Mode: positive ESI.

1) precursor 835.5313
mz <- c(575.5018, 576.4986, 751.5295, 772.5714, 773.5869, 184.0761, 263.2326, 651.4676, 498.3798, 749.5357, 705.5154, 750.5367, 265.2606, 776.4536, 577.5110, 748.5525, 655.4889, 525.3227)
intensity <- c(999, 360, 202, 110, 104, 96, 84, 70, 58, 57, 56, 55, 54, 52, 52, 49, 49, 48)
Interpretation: C43H80O13P+; most likely C43H79O13P as [M+H]+. No structure assigned. Likely class: Glycerophospholipids. (p = 0.87). Observed at 8.6 min.
Assigned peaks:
- m/z 575.5018 C37H67O4+
- m/z 655.4889 C34H72O9P+
- m/z 749.5357 C40H78O10P+

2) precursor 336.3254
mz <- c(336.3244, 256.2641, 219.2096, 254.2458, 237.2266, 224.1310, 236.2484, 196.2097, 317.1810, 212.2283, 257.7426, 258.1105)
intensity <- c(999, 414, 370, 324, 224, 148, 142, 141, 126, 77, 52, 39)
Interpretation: The ion is C22H42NO+. This scan alone may not settle the call. Observed at 8.7 min.

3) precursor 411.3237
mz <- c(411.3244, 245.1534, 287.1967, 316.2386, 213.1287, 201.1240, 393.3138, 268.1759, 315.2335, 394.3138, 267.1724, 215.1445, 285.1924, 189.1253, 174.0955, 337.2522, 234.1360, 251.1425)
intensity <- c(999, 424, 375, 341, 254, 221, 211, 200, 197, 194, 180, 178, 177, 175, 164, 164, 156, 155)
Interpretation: Tentative composition C28H43O2+. This scan alone may not settle the call. Some main peaks are unassigned, so the spectrum may be mixed. Observed at 8.7 min.

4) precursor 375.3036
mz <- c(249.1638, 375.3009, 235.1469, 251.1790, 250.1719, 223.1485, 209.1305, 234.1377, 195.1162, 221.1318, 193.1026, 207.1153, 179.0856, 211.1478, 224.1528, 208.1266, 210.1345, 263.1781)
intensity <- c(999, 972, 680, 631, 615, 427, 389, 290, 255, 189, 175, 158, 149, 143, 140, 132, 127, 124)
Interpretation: Ranked ion formulas (unconfirmed): C28H39+ 0.59; C20H43N2O2S+ 0.09. Under C28H39+: fragment formulas: 263.1781 C20H23+, 251.1790 C19H23+, 249.1638 C19H21+, 235.1469 C18H19+, 223.1485 C17H19+, 221.1318 C17H17+, 211.1478 C16H19+, 195.1162 C15H15+, 179.0856 C14H11+. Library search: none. Observed at 8.7 min.

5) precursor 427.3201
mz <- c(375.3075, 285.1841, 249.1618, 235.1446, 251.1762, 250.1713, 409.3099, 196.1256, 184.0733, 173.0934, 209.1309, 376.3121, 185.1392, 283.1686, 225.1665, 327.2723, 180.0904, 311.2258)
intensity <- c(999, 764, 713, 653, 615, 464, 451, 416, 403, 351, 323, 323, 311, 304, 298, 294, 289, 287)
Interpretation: Mass differences fit H2O to 409.3099. No confident formula. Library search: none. Observed at 8.8 min.

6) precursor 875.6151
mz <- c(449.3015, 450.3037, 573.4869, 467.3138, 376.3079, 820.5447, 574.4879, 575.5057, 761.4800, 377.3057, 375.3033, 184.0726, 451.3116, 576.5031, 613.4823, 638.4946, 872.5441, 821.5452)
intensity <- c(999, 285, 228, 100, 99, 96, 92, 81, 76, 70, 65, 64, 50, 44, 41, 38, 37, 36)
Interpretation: Tentative composition C56H84NaO6+. This scan alone may not settle the call. (p = 0.81). Observed at 8.8 min.
Assigned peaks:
- m/z 377.3057 C24H41O3+
- m/z 449.3015 C28H42NaO3+
- m/z 575.5057 C37H67O4+

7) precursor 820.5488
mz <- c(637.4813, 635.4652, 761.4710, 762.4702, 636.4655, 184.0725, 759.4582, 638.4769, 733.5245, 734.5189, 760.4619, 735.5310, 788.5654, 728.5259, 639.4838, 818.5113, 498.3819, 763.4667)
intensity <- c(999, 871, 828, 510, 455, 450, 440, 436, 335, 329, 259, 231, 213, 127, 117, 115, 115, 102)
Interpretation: C46H79NO9P+; most likely C46H79NO9P as [M]+. No structure assigned. (p = 0.74). Observed at 8.8 min.
Assigned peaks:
- m/z 184.0725 C5H15NO4P+
- m/z 636.4655 C41H65O3P+•
- m/z 735.5310 C43H76O7P+
- m/z 761.4710 C43H70O9P+
- m/z 762.4702 C42H69NO9P+

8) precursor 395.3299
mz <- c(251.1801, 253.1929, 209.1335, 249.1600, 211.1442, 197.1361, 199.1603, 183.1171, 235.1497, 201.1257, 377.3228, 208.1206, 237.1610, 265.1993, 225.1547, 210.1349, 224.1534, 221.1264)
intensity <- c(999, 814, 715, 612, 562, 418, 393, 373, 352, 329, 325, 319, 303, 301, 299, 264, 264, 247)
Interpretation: Tentative composition C28H43O+. Some main peaks are unassigned, so the spectrum may be mixed. Observed at 8.9 min.

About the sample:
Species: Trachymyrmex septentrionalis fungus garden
MS platform: maXis
Material: fungus garden
Extract: dichloromethane/methanol
Method: C18 reversed phase, ESI, maXis Q-TOF
Dataset: NSF T septentrionalis Fungus Gardens Extracts 01
